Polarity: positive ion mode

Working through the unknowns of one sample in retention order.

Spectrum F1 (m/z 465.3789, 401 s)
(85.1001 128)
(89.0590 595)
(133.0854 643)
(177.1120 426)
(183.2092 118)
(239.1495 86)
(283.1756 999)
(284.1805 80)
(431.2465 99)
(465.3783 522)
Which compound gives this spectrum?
Likely formula C25H52O7 ([M+H]+, ion C25H53O7+). Confidence 0.99.
Annotated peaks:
  85.1001 = C6H13+
  183.2092 = C13H27+
  465.3783 = C25H53O7+ (precursor)
Ranked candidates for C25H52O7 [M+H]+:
  0.34 CCCCCCCCCCCCCOCCOCCOCCOCCOCCOCCO
  0.13 CC(C)CCCCCCCCCCOCCOCCOCCOCCOCCOCCO
  0.53 something else

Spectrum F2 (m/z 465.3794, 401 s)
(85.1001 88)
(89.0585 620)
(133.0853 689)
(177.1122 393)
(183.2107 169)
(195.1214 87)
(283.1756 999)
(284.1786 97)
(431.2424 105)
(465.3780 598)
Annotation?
Likely formula C25H52O7 ([M+H]+, ion C25H53O7+). Confidence 0.99.
Annotated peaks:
  85.1001 = C6H13+
  183.2107 = C13H27+
  195.1214 = C8H19O5+
  465.3780 = C25H53O7+ (precursor)
Ranked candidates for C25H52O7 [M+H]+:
  0.34 CCCCCCCCCCCCCOCCOCCOCCOCCOCCOCCO
  0.13 CC(C)CCCCCCCCCCOCCOCCOCCOCCOCCOCCO
  0.53 something else

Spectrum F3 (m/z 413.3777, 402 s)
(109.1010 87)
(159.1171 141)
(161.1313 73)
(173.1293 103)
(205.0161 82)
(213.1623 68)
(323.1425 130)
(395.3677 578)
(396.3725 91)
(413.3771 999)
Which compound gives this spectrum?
Composition C29H49O+; not identified further.

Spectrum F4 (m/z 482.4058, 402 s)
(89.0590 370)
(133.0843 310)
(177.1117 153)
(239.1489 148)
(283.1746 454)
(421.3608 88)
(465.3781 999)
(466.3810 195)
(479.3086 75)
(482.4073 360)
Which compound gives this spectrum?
Likely formula C25H52O7 ([M+NH4]+, ion C25H56NO7+). Likely class: Organooxygen compounds. This scan alone may not settle the call. Confidence 0.88.
Annotated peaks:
  283.1746 = C12H27O7+
  465.3781 = C25H53O7+ (NH3 lost)
  482.4073 = C25H56NO7+ (precursor)
Ranked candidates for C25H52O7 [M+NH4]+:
  0.20 CCCCCCCCCCCCCOCCOCCOCCOCCOCCOCCO
  0.09 CCCCCCCCCCCC(C)OCCOCCOCCOCCOCCOCCO (in silico)
  0.71 something else

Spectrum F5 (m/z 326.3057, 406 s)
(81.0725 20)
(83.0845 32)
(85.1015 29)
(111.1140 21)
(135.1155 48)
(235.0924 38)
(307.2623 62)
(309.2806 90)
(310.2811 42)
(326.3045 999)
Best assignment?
Composition C20H40NO2+; not identified further.

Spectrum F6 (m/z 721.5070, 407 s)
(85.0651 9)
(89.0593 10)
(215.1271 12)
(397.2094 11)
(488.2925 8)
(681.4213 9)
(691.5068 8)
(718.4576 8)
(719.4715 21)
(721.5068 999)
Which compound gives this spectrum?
Tentative composition C36H74NaO12+. This ion alone may not settle the call.

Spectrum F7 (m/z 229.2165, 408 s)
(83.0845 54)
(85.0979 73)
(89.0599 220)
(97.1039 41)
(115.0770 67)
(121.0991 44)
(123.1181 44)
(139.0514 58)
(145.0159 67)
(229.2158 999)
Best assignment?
Composition C14H29O2+; not identified further.

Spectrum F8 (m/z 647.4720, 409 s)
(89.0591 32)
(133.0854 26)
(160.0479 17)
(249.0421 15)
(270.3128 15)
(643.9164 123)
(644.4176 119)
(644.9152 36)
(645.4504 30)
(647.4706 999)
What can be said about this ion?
Small ions: 133.0854 C6H13O3+, 89.0591 C4H9O2+. Commonly read as 133.0854 (polyethylene glycol unit), 89.0591 (polyethylene glycol unit), though other structures fit. Formula: undetermined. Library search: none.

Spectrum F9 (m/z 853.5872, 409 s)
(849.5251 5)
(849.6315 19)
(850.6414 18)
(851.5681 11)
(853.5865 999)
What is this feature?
Tentative composition C42H86NaO15+. This ion alone may not settle the call.

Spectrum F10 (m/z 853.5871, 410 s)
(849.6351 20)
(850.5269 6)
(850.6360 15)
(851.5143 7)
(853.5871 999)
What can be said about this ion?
Tentative composition C42H86NaO15+. This ion alone may not settle the call.

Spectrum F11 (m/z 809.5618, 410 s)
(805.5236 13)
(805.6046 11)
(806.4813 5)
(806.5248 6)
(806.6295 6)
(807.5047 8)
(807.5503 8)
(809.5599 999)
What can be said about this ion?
Tentative composition C40H82NaO14+. This ion alone may not settle the call.

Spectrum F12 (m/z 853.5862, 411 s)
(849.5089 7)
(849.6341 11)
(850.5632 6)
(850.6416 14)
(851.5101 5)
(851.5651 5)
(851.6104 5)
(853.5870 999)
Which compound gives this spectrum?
Tentative composition C42H86NaO15+. This ion alone may not settle the call.

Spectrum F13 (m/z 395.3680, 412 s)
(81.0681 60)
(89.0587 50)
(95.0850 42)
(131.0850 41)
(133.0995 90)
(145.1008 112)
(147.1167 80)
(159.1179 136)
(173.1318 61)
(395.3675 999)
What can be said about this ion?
Tentative composition C29H47+.

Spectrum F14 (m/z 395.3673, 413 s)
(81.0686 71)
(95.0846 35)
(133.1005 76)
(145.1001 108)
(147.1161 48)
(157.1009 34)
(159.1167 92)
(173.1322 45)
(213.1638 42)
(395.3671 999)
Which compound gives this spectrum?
Tentative composition C29H47+. Likely class: Steroids and steroid derivatives. Confidence 0.88.
Annotated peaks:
  81.0686 = C6H9+
  95.0846 = C7H11+
  133.1005 = C10H13+
  145.1001 = C11H13+
  147.1161 = C11H15+
  157.1009 = C12H13+
  159.1167 = C12H15+
  173.1322 = C13H17+
  213.1638 = C16H21+
  395.3671 = C29H47+ (precursor)
Ranked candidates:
  0.19 Ikshusterol, CCC(CCC(C)C1CCC2C3C(O)C=C4CC(O)CCC4(C)C3CCC12C)C(C)C as [M+H-2H2O]+
  0.04 Stigmast-4-ene-3,6-diol, CCC(CCC(C)C1CCC2C3CC(O)C4=CC(O)CCC4(C)C3CCC12C)C(C)C as [M+H-2H2O]+
  0.04 CCC(CCC(C)C1CCC2C3C=CC4=CC=CCC4(C)C3CCC12C)C(C)C as [M+H]+
  0.73 something else

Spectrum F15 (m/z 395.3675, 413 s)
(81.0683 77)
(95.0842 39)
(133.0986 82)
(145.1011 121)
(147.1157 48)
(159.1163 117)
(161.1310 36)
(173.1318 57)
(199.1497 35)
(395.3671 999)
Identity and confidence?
Tentative composition C29H47+. Likely class: Steroids and steroid derivatives. Confidence 0.88.
Annotated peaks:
  95.0842 = C7H11+
  145.1011 = C11H13+
  147.1157 = C11H15+
  159.1163 = C12H15+
  161.1310 = C12H17+
  173.1318 = C13H17+
  395.3671 = C29H47+ (precursor)
Ranked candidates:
  0.19 Ikshusterol, CCC(CCC(C)C1CCC2C3C(O)C=C4CC(O)CCC4(C)C3CCC12C)C(C)C as [M+H-2H2O]+
  0.04 Stigmast-4-ene-3,6-diol, CCC(CCC(C)C1CCC2C3CC(O)C4=CC(O)CCC4(C)C3CCC12C)C(C)C as [M+H-2H2O]+
  0.04 CCC(CCC(C)C1CCC2C3C=CC4=CC=CCC4(C)C3CCC12C)C(C)C as [M+H]+
  0.73 something else

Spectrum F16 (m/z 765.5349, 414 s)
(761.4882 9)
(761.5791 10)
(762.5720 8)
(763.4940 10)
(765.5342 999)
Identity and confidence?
Tentative composition C38H78NaO13+. This ion alone may not settle the call.

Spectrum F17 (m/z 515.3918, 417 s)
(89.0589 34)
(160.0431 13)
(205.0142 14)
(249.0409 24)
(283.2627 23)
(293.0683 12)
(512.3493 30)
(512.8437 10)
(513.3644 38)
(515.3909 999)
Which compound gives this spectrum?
Small ions: 89.0589 C4H9O2+. Commonly read as 89.0589 (polyethylene glycol unit), though other structures fit. Formula: undetermined. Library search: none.

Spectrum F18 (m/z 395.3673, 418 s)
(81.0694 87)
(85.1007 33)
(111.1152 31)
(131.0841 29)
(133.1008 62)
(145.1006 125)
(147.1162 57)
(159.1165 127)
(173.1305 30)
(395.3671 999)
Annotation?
Tentative composition C29H47+. Likely class: Steroids and steroid derivatives. Confidence 0.88.
Annotated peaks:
  81.0694 = C6H9+
  85.1007 = C6H13+
  131.0841 = C10H11+
  133.1008 = C10H13+
  145.1006 = C11H13+
  147.1162 = C11H15+
  159.1165 = C12H15+
  395.3671 = C29H47+ (precursor)
Ranked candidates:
  0.19 Ikshusterol, CCC(CCC(C)C1CCC2C3C(O)C=C4CC(O)CCC4(C)C3CCC12C)C(C)C as [M+H-2H2O]+
  0.04 Stigmast-4-ene-3,6-diol, CCC(CCC(C)C1CCC2C3CC(O)C4=CC(O)CCC4(C)C3CCC12C)C(C)C as [M+H-2H2O]+
  0.04 CCC(CCC(C)C1CCC2C3C=CC4=CC=CCC4(C)C3CCC12C)C(C)C as [M+H]+
  0.73 something else

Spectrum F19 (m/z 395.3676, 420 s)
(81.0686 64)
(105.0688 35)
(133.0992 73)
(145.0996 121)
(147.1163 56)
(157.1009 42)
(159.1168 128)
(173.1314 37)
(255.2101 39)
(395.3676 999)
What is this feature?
Tentative composition C29H47+. Likely class: Steroids and steroid derivatives. Confidence 0.88.
Annotated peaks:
  81.0686 = C6H9+
  105.0688 = C8H9+
  145.0996 = C11H13+
  147.1163 = C11H15+
  157.1009 = C12H13+
  159.1168 = C12H15+
  173.1314 = C13H17+
  255.2101 = C19H27+
  395.3676 = C29H47+ (precursor)
Ranked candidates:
  0.19 Ikshusterol, CCC(CCC(C)C1CCC2C3C(O)C=C4CC(O)CCC4(C)C3CCC12C)C(C)C as [M+H-2H2O]+
  0.04 Stigmast-4-ene-3,6-diol, CCC(CCC(C)C1CCC2C3CC(O)C4=CC(O)CCC4(C)C3CCC12C)C(C)C as [M+H-2H2O]+
  0.04 CCC(CCC(C)C1CCC2C3C=CC4=CC=CCC4(C)C3CCC12C)C(C)C as [M+H]+
  0.73 something else

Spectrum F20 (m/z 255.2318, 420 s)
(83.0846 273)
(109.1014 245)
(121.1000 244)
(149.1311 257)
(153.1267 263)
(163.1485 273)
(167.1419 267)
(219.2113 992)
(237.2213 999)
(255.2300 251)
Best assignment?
Composition C16H31O2+; not identified further.

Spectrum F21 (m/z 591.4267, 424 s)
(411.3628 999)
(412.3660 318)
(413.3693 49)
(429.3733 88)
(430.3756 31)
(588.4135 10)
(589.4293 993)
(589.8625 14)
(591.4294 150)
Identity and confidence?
Tentative composition C35H59O7+. This scan alone may not settle the call.

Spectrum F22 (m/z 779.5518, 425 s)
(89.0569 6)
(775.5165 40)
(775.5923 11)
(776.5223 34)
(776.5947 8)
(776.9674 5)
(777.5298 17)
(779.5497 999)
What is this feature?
Tentative composition C39H80NaO13+. This ion alone may not settle the call.

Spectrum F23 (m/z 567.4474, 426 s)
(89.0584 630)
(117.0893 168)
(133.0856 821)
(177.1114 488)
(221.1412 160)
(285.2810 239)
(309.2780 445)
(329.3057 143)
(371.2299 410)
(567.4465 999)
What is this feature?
Likely formula C30H62O9 ([M+H]+, ion C30H63O9+). This scan alone may not settle the call. Confidence 0.77.
Annotated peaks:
  89.0584 = C4H9O2+
  133.0856 = C6H13O3+
  177.1114 = C8H17O4+
  309.2780 = C20H37O2+
  567.4465 = C30H63O9+ (precursor)
Ranked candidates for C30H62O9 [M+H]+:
  0.32 CCCCCCCCCCCCCCOCCOCCOCCOCCOCCOCCOCCOCCO
  0.68 something else

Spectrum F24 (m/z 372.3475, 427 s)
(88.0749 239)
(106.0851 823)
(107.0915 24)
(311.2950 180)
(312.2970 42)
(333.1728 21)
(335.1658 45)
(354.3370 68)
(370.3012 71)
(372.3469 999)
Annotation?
[M+H]+ of C22H45NO3; a weak lead is N,N-bis(2-hydroxyethyl)octadecanamide, CCCCCCCCCCCCCCCCCC(=O)N(CCO)CCO or something close to it. Likely class: Fatty Acyls. This scan alone may not settle the call. Confidence 0.62.
Annotated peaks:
  88.0749 = C4H10NO+
  106.0851 = C4H12NO2+
  372.3469 = C22H46NO3+ (precursor)
Ranked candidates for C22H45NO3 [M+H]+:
  0.62 N,N-bis(2-hydroxyethyl)octadecanamide, CCCCCCCCCCCCCCCCCC(=O)N(CCO)CCO
  0.38 something else

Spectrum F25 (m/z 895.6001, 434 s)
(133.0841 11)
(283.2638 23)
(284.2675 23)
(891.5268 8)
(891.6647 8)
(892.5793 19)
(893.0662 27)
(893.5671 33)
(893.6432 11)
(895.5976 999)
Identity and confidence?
Tentative composition C44H88NaO16+. This ion alone may not settle the call.

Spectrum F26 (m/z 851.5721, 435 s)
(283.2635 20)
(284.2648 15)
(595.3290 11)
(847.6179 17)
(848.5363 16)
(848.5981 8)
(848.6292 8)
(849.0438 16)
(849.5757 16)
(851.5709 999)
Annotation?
Tentative composition C42H84NaO15+. This ion alone may not settle the call.

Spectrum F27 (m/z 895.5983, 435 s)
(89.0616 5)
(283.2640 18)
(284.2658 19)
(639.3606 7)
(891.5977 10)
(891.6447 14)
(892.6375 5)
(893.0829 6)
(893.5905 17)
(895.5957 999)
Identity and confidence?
Tentative composition C44H88NaO16+. This ion alone may not settle the call.

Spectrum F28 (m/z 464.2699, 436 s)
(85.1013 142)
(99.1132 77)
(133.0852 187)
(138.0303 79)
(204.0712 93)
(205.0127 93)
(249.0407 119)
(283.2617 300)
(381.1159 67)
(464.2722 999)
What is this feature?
Small ions: 133.0852 C6H13O3+, 85.1013 C6H13+. Commonly read as 133.0852 (polyethylene glycol unit), though other structures fit. Formula: undetermined. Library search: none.

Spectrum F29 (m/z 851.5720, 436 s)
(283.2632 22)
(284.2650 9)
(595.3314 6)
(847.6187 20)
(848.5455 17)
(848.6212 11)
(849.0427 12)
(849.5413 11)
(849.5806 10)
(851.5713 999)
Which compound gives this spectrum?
Tentative composition C42H84NaO15+. This ion alone may not settle the call.

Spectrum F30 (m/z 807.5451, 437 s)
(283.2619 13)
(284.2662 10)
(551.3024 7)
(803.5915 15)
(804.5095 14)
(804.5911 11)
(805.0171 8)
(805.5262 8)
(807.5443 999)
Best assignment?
Tentative composition C40H80NaO14+. This ion alone may not settle the call.

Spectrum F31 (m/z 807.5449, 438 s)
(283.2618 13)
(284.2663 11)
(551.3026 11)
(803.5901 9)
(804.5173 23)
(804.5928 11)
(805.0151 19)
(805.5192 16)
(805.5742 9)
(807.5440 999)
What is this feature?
Tentative composition C40H80NaO14+. This ion alone may not settle the call.

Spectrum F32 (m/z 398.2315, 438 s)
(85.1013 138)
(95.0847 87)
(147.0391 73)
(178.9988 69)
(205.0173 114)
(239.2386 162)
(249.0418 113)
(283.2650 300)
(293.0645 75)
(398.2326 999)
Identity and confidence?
Small ions: 95.0847 C7H11+, 85.1013 C6H13+. Formula: undetermined. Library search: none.

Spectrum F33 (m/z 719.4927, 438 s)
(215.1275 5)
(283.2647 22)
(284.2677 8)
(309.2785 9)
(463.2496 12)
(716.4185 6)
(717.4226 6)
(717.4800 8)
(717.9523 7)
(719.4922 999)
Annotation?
Tentative composition C36H72NaO12+. This scan alone may not settle the call.

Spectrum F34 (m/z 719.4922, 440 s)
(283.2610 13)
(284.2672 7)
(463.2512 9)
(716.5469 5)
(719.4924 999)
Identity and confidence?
Tentative composition C36H72NaO12+. This scan alone may not settle the call. Confidence 0.81.
Annotated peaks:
  283.2610 = C18H35O2+
  463.2512 = C20H40NaO10+
  719.4924 = C36H72NaO12+ (precursor)
Ranked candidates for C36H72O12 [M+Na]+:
  0.26 CCCCCCCCCCCCCCCC(=O)OCCOCCOCCOCCOCCOCCOCCOCCOCCOCCO
  0.74 something else
